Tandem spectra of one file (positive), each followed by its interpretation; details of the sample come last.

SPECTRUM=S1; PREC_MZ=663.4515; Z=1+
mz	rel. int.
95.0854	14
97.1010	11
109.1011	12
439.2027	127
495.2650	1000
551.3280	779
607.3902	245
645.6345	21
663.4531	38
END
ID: [M+H]+ of C42H63O4P; probably Tris(2,4-di-tert-butylphenyl)phosphate, CC(C)(C)c1ccc(OP(=O)(Oc2ccc(C(C)(C)C)cc2C(C)(C)C)Oc2ccc(C(C)(C)C)cc2C(C)(C)C)c(C(C)(C)C)c1 or a near isomer. RT = 63.6 min.
Peak assignments: 439.2027 = C26H32O4P+ | 495.2650 = C30H40O4P+ | 551.3280 = C34H48O4P+ | 607.3902 = C38H56O4P+ (loss of C4H8) | 663.4531 = precursor
Ranked candidates for C42H63O4P [M+H]+: Tris(2,4-di-tert-butylphenyl)phosphate, CC(C)(C)c1ccc(OP(=O)(Oc2ccc(C(C)(C)C)cc2C(C)(C)C)Oc2ccc(C(C)(C)C)cc2C(C)(C)C)c(C(C)(C)C)c1 (0.40) | tris(3,5-ditert-butylphenyl) phosphate, CC(C)(C)c1cc(OP(=O)(Oc2cc(C(C)(C)C)cc(C(C)(C)C)c2)Oc2cc(C(C)(C)C)cc(C(C)(C)C)c2)cc(C(C)(C)C)c1 (0.04) | other (0.56)

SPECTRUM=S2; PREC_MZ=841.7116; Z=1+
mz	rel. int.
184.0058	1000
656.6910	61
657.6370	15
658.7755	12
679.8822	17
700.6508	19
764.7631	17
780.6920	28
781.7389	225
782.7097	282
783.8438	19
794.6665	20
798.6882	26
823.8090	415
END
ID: C49H98N2O6P+; most likely C49H97N2O6P as [M+H]+. No structure assigned. Likely class: Sphingolipids. This scan alone may not settle the call. RT = 64.2 min

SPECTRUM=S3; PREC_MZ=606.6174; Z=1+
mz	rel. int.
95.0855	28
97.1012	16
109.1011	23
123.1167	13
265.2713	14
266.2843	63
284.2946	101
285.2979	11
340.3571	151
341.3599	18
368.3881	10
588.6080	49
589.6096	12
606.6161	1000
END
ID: Tentatively the lipid Cer 40:0;O2 (C40H81NO3, [M+H-H2O]+). RT = 64.2 min.
Peak assignments: 95.0855 = C7H11+ | 97.1012 = C7H13+ | 109.1011 = C8H13+ | 123.1167 = C9H15+ | 266.2843 = C18H36N+ | 284.2946 = C18H38NO+ | 340.3571 = C22H46NO+ | 368.3881 = C24H50NO+ | 588.6080 = C40H78NO+ (loss of H2O) | 606.6161 = precursor

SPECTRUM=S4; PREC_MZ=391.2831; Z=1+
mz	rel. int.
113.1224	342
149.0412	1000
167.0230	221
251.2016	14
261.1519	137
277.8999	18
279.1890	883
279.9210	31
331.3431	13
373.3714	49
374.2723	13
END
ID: Reads as siloxane background ion. RT = 63.5 min

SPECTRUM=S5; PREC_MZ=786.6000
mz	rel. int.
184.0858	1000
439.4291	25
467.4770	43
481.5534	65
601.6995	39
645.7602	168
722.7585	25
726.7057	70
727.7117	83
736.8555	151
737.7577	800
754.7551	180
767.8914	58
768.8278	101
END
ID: Tentative composition C44H85NO8P+. Some main peaks are unassigned, so the spectrum may be mixed. RT = 64.2 min

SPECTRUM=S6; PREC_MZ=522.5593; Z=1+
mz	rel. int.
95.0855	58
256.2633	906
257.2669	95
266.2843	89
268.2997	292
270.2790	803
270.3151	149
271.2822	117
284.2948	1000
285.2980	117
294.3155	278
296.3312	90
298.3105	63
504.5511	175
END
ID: Tentatively N-heptadecyloctadecanamide, CCCCCCCCCCCCCCCCCNC(=O)CCCCCCCCCCCCCCCCC or a related isomer (C35H71NO, [M+H]+). RT = 64.0 min.
Peak assignments: 95.0855 = C7H11+ | 256.2633 = C16H34NO+ | 266.2843 = C18H36N+ | 268.2997 = C18H38N+ | 270.2790 = C17H36NO+ | 270.3151 = C18H40N+ | 284.2948 = C18H38NO+ | 294.3155 = C20H40N+ | 296.3312 = C20H42N+ | 298.3105 = C19H40NO+ | 504.5511 = C35H70N+ (loss of H2O)
Ranked candidates for C35H71NO [M+H]+: N-heptadecyloctadecanamide, CCCCCCCCCCCCCCCCCNC(=O)CCCCCCCCCCCCCCCCC (0.23) | CCCCCCCCCCCCCCCCCCCNC(=O)CCCCCCCCCCCCCCC (in silico) (0.13) | N-octadecylheptadecanamide, CCCCCCCCCCCCCCCCCCNC(=O)CCCCCCCCCCCCCCCC (0.03) | other (0.61)

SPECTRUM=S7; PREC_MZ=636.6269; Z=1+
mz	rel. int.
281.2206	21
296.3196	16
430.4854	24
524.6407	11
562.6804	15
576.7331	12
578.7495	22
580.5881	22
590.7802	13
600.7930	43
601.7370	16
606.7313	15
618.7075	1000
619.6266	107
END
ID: The ion is C41H82NO3+. This scan alone may not settle the call. RT = 64.4 min

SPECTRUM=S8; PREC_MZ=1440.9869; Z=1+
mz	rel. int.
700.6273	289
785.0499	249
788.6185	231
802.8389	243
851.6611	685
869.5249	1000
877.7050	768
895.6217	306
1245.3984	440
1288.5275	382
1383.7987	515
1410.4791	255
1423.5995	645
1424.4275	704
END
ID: Tentative composition C79H144NO17P2+. Some main peaks are unassigned, so the spectrum may be mixed. RT = 64.3 min

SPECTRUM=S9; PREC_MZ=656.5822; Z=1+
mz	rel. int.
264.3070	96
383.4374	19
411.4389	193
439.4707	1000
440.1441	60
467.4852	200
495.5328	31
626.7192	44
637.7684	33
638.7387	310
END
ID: The ion is C39H78NO6+. This scan alone may not settle the call. RT = 63.9 min

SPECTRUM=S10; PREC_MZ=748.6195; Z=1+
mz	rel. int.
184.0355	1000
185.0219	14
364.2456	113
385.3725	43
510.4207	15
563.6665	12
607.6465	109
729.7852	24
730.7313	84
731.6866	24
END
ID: Tentative composition C42H87NO7P+. RT = 63.7 min.
Peak assignments: 184.0355 = C4H11NO5P+

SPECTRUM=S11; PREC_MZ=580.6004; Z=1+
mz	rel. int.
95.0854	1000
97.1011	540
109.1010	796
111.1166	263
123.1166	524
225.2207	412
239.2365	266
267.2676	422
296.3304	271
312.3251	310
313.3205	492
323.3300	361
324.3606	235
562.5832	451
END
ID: Tentative composition C38H78NO2+. This scan alone may not settle the call. RT = 63.9 min.
Peak assignments: 95.0854 = C7H11+ | 97.1011 = C7H13+ | 109.1010 = C8H13+ | 111.1166 = C8H15+ | 123.1166 = C9H15+ | 225.2207 = C15H29O+ | 239.2365 = C16H31O+ | 267.2676 = C18H35O+ | 296.3304 = C20H42N+ | 312.3251 = C20H42NO+ | 323.3300 = C22H43O+ | 324.3606 = C22H46N+

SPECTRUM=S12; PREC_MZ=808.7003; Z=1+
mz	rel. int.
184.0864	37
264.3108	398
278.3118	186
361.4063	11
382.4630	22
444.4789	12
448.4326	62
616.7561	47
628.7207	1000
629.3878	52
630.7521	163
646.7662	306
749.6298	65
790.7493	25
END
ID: The ion is C49H94NO7+. This scan alone may not settle the call. Some main peaks are unassigned, so the spectrum may be mixed. RT = 64.2 min

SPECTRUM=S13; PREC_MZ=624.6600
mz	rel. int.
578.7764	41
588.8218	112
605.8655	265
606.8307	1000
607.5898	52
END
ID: Tentative composition C41H86NO2+. This scan alone may not settle the call. RT = 63.5 min

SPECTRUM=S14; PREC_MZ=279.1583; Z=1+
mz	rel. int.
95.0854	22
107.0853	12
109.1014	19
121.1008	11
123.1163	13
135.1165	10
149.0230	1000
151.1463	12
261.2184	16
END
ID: Tentatively Dibutyl phthalate, CCCCOC(=O)c1ccccc1C(=O)OCCCC or a related isomer (C16H22O4, [M+H]+). Likely class: Benzene and substituted derivatives. RT = 63.7 min.
Peak assignments: 149.0230 = C8H5O3+
Ranked candidates for C16H22O4 [M+H]+: Dibutyl phthalate, CCCCOC(=O)c1ccccc1C(=O)OCCCC (0.52) | Diisobutyl phthalate, CC(C)COC(=O)c1ccccc1C(=O)OCC(C)C (0.07) | MEHP, CCCCC(CC)COC(=O)c1ccccc1C(=O)O (0.05) | other (0.36)

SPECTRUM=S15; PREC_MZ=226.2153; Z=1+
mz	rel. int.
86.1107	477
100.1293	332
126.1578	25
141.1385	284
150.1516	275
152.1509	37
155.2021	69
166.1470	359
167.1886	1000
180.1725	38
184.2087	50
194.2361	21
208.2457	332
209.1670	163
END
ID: Tentative composition C14H28NO+. This scan alone may not settle the call. Some main peaks are unassigned, so the spectrum may be mixed. RT = 64.0 min

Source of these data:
Species: Homo sapiens
Mass spectrometer: LTQ Orbitrap Velos
Run details: time: 48 h; material: primary lung fibroblasts; method: lipidomics LC-MS/MS, HSST3 column, positive mode; treatment: icMERS-CoV infection
Title: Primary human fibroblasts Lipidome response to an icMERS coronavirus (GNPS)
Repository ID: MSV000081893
